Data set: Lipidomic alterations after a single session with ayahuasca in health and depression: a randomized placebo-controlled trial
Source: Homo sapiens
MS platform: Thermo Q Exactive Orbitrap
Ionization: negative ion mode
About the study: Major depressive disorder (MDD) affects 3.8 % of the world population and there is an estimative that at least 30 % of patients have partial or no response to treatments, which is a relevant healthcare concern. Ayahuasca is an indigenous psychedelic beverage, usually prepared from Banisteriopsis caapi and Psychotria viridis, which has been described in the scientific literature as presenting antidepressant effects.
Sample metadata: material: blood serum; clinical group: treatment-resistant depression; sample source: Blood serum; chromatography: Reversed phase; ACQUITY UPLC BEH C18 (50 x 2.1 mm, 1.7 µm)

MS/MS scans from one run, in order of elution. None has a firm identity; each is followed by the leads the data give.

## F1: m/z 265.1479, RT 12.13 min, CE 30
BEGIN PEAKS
pico 265.1475 intens. 100 "precursor"
pico 207.0118 intens. 2
pico 185.0277 intens. 3
pico 124.9913 intens. 1
pico 96.9600 intens. 45 "HO4S-"
pico 80.9651 intens. 2
pico 59.0137 intens. 2
END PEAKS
[M-H]- of C12H26O4S; a weak lead is Dodecyl sulfate, CCCCCCCCCCCCOS(=O)(=O)O or something close to it.
Candidates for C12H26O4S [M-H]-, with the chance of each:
- Dodecyl sulfate, CCCCCCCCCCCCOS(=O)(=O)O, p=65%
- decyl ethyl sulfate, CCCCCCCCCCOS(=O)(=O)OCC, p=4%
- other, p=31%

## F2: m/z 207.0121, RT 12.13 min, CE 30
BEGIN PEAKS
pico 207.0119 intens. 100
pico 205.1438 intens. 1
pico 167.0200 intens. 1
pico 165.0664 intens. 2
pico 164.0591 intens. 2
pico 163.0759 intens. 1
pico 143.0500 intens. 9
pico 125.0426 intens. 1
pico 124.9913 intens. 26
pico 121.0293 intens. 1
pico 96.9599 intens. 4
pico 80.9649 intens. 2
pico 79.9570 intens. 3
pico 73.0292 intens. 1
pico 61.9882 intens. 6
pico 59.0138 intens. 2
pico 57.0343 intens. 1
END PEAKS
Composition C10H7O3S-; not identified further.

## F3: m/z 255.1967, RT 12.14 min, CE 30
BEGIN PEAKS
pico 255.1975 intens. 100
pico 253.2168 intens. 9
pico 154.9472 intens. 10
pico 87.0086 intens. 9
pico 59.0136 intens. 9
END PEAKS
Ion formula probably C15H27O3-. A better scan would help confirm this. The spectrum may be mixed.
